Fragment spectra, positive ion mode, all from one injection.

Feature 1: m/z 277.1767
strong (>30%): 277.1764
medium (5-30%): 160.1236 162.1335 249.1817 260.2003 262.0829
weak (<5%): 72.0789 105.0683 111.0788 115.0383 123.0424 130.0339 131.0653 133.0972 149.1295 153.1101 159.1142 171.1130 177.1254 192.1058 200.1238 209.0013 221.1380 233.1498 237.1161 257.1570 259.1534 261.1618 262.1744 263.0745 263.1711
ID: Losses from the precursor: CO to 249.1817. Small ions: 72.0789 C4H10N+. No confident formula. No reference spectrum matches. Elutes at 1.5 min.

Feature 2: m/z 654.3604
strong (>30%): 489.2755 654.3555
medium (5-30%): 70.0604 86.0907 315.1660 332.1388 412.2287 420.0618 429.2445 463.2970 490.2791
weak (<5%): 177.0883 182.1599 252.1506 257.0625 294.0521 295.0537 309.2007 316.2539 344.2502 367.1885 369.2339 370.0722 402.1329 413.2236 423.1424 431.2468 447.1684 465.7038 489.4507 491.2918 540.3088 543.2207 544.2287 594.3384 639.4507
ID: Ranked ion formulas (unconfirmed): C37H52NO9+ (score 0.20, explains 71%). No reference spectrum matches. Elutes at 1.7 min.

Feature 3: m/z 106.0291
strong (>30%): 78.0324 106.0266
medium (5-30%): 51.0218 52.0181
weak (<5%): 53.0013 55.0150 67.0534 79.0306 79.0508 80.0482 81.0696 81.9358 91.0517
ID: Ranked ion formulas (unconfirmed): C6H4NO+ (score 0.87, explains 53%). If C6H4NO+: assigned ions: 78.0324 C5H4N+, 53.0013 C3HO+, 52.0181 C3H2N+, 51.0218 C4H3+. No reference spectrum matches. Elutes at 1.7 min.

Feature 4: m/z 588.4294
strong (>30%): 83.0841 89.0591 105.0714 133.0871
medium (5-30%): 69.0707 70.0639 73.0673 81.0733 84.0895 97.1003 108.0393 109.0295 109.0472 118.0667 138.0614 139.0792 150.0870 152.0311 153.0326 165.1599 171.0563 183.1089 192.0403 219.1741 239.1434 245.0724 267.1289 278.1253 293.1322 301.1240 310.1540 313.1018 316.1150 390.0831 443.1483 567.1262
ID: Tentative composition C28H62NO11+. Elutes at 1.7 min.
Assigned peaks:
69.0707 C5H9+
83.0841 C6H11+
89.0591 C4H9O2+
97.1003 C7H13+
109.0295 C6H5O2+
133.0871 C6H13O3+
219.1741 C15H23O+
239.1434 C17H19O+
278.1253 C11H20NO7+

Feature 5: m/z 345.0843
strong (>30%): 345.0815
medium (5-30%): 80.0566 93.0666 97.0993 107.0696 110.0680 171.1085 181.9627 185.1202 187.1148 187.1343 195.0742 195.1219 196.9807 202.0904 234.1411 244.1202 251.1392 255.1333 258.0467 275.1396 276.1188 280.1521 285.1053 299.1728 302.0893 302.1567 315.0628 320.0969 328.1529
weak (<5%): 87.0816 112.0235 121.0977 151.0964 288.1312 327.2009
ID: Small ions: 107.0696 C4H11O3+, 97.0993 C7H13+, 87.0816 C5H11O+. No confident formula. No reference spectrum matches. Elutes at 1.8 min.

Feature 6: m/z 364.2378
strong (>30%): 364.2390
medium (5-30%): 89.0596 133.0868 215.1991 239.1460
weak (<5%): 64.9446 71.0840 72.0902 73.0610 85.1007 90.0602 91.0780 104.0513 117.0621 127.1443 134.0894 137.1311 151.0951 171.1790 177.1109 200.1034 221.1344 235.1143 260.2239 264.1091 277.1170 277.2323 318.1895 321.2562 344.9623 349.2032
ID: Tentative composition C23H30N3O+. This scan alone may not settle the call. Elutes at 2.2 min.
Assigned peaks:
71.0840 C5H11+
85.1007 C6H13+
137.1311 C10H17+
364.2390 C23H30N3O+ precursor
Structure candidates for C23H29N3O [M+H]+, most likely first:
15% COC1=CC2=NC1=Cc1ccc([nH]1)CCCCCCCCCc1ccc2[nH]1
85% not listed

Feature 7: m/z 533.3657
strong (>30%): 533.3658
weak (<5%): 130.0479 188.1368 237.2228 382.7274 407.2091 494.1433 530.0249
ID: Tentative composition C26H54NaO9+. This ion alone may not settle the call. Elutes at 2.3 min.

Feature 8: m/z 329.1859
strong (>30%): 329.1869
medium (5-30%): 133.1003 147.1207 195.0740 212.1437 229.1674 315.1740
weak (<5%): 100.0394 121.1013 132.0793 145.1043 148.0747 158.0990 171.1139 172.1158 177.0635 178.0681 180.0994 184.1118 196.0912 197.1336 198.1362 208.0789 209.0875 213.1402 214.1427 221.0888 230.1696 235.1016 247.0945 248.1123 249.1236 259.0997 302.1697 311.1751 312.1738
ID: Losses from the precursor: H2O to 311.1751. Small ions: 121.1013 C9H13+, 100.0394 C4H6NO2+. Ranked ion formulas (unconfirmed): C19H25N2O3+ (score 0.41, explains 64%). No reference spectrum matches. Elutes at 2.4 min.

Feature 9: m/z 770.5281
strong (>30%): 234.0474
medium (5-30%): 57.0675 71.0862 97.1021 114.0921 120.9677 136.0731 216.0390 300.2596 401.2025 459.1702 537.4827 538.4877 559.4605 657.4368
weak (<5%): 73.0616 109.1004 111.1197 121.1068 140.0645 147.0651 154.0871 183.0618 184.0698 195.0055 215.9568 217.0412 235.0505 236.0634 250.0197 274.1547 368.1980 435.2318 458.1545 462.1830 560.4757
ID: Small ions: 114.0921 C6H12NO+, 97.1021 C7H13+, 71.0862 C5H11+. No confident formula. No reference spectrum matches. Elutes at 2.9 min.

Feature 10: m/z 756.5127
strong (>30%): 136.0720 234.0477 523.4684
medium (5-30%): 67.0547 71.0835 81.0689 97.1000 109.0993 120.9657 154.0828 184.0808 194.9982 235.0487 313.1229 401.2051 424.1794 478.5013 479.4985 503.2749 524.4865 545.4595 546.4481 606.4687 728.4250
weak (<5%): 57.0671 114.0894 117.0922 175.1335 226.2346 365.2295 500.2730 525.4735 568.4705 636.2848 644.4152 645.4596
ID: Tentative composition C41H75NO9P+. This scan alone may not settle the call. Elutes at 2.9 min.
Assigned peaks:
67.0547 C5H7+
81.0689 C6H9+
97.1000 C7H13+
109.0993 C8H13+
114.0894 C6H12NO+
117.0922 C6H13O2+
175.1335 C9H19O3+
184.0808 C5H14NO6+
313.1229 C22H17O2+
478.5013 C32H64NO+
503.2749 C25H44O8P+
523.4684 C33H63O4+
545.4595 C35H61O4+
546.4481 C34H60NO4+

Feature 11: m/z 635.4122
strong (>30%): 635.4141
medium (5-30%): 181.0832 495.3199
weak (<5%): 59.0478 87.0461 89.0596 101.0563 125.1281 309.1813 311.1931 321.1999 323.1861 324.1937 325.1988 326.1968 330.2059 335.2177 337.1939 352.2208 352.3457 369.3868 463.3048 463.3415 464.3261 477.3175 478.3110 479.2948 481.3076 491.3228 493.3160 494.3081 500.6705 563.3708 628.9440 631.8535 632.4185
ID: Small ions: 89.0596 C4H9O2+, 59.0478 C3H7O+. Commonly read as 89.0596 (polyethylene glycol unit), though other structures fit. No confident formula. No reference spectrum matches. Elutes at 3.0 min.

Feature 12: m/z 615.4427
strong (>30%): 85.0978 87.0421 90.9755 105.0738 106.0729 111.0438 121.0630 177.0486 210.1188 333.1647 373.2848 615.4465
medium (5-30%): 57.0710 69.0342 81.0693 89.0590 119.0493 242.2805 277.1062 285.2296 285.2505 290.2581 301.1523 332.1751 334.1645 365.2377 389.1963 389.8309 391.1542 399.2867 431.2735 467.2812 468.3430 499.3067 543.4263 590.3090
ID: Small ions: 89.0590 C4H9O2+, 57.0710 C4H9+. Commonly read as 89.0590 (polyethylene glycol unit), though other structures fit. No confident formula. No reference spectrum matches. Elutes at 3.0 min.

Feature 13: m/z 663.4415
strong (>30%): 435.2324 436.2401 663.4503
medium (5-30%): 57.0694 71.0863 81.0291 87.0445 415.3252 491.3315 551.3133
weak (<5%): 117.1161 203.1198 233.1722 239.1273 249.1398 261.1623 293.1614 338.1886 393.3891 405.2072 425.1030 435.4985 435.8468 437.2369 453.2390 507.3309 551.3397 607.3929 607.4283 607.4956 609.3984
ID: Small ions: 87.0445 C4H7O2+, 71.0863 C5H11+, 57.0694 C4H9+. No confident formula. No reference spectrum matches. Elutes at 3.1 min.

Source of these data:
Sample origin: Antarctic bacteria
Instrument: Agilent QTOF
Treatment: untreated control
Medium: IMA
Project: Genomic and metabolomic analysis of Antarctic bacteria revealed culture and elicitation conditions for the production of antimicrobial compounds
Keywords: Metabolome, Antarctic, Bacteria
